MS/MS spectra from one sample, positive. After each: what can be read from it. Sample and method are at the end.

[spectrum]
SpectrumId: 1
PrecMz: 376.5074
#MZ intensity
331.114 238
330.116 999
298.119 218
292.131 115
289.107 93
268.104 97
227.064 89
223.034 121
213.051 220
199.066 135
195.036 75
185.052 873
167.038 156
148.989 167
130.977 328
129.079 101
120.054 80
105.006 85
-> Likely inorganic or metal-containing ion. This scan alone may not settle the call. Confidence 0.78. RT = 245 s

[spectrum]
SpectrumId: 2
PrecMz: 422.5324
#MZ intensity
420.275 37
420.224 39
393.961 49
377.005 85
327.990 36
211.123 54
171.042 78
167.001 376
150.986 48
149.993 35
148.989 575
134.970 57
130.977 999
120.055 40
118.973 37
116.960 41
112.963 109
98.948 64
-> Likely inorganic or metal-containing ion. Confidence 0.80. RT = 245 s

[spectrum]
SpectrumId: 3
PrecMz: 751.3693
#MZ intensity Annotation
751.369 962 C38H51N6O10+ precursor
588.302 108 C29H42N5O8+
490.234 295
489.231 999 C19H33N6O9+
461.235 194 C18H33N6O8+
392.175 124 C26H22N3O+
374.163 106
360.184 261
326.161 528 C17H20N5O2+
264.129 124
263.126 746 C11H15N6O2+
261.110 466 C11H13N6O2+
233.113 274 C9H17N2O5+
209.075 121
197.110 229
169.113 185
166.065 246 C12H8N+
136.051 140 C6H6N3O+
-> Ion formula probably C38H51N6O10+. This spectrum alone may not be enough to confirm it. Confidence 0.57. RT = 185 s.
Candidates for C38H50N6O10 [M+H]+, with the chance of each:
- CC(C)C(NC(=O)C1CCCN1C(=O)C(N)Cc1ccc(O)cc1)C(=O)NC(CCC(=O)O)C(=O)N1CCCC1C(=O)NC(Cc1ccccc1)C(=O)O, p=42%
- none of these, p=58%

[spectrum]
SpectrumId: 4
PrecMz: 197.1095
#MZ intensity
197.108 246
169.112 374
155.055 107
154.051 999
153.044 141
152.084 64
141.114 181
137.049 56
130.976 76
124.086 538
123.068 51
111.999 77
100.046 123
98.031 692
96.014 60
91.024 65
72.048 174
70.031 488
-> Not annotated. RT = 243 s

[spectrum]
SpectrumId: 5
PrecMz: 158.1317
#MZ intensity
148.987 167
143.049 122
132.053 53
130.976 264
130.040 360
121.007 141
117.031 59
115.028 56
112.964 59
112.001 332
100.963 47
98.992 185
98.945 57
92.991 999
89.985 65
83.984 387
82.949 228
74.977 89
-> Unassigned. RT = 245 s

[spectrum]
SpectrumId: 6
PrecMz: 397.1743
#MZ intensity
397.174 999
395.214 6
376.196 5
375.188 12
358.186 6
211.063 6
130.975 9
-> Ion formula probably C20H26N2NaO5+. This scan alone may not settle the call. RT = 277 s

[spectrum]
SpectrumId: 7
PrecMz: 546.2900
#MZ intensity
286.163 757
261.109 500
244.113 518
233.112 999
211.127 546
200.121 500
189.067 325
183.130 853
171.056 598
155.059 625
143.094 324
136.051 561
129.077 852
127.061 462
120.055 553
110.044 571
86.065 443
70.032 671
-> Unknown. RT = 164 s

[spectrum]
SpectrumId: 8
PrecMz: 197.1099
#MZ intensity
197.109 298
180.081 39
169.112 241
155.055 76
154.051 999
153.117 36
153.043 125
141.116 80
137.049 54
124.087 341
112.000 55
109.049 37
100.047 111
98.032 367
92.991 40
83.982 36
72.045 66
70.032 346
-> No confident match or formula. RT = 282 s

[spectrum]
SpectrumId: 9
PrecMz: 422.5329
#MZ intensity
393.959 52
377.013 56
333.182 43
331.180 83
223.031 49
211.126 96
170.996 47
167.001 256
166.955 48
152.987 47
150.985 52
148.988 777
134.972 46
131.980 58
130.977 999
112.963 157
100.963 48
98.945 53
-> Likely inorganic or metal-containing ion. Confidence 0.80. RT = 296 s

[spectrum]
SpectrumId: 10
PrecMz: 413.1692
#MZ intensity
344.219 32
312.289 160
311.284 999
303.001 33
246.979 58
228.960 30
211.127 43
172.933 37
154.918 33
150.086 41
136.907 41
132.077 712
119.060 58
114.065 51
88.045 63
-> Ion formula probably C20H26N2NaO6+. This ion alone may not settle the call. Some main peaks are unassigned, so the spectrum may be mixed. RT = 339 s

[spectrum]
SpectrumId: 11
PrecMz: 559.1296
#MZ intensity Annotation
559.129 999 C26H25ClN6NaO3S+ precursor
557.280 15
543.344 30
542.343 24
503.290 24
502.343 24
363.053 14
361.185 15
360.185 17
357.059 27
299.051 18
284.998 18
283.247 16
250.164 26
223.052 16
195.065 35
171.041 32
163.090 15 C6H15N2OS+
-> Ion formula probably C26H25ClN6NaO3S+. This scan alone may not settle the call. Confidence 0.69. RT = 373 s.
Candidates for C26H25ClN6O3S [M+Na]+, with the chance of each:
- N#CCCN(C1CCCC1)S(=O)(=O)c1ccc(Nc2ncc3c(n2)-c2ccc(Cl)cc2NC(=O)C3)cc1, p=8%
- [C-]#[N+]CCN(C1CCCC1)S(=O)(=O)c1ccc(Nc2ncc3c(n2)-c2ccc(Cl)cc2NC(=O)C3)cc1, p=3%
- none of these, p=89%

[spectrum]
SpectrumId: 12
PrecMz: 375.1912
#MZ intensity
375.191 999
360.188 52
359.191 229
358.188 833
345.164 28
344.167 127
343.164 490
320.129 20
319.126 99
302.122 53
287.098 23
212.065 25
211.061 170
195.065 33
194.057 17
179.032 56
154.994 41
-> Ion formula probably C20H27N2O5+. This ion alone may not settle the call. RT = 275 s

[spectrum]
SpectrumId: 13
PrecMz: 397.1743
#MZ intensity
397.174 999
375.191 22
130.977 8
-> Ion formula probably C20H26N2NaO5+. This scan alone may not settle the call. RT = 275 s

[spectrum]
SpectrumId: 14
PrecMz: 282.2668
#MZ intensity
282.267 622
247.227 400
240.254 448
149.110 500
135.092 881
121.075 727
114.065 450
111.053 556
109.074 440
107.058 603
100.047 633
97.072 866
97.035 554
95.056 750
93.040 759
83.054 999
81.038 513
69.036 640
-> Unknown. RT = 358 s

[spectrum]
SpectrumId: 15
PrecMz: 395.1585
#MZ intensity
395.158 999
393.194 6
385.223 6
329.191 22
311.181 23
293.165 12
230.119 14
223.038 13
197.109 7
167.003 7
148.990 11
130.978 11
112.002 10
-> Ion formula probably C20H24N2NaO5+. This scan alone may not settle the call. RT = 337 s

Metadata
Species named by the depositors: Skin microbe isolates
Mass spectrometer: impact HD
Study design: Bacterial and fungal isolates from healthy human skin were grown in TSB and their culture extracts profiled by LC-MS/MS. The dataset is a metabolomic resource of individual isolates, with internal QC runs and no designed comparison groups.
Run details: medium: TSB; material: culture extract of skin isolate; setting: human skin isolate; extract: SPE HLB, 100% MeOH elution
Title: Human Skin Microbiome Isolates
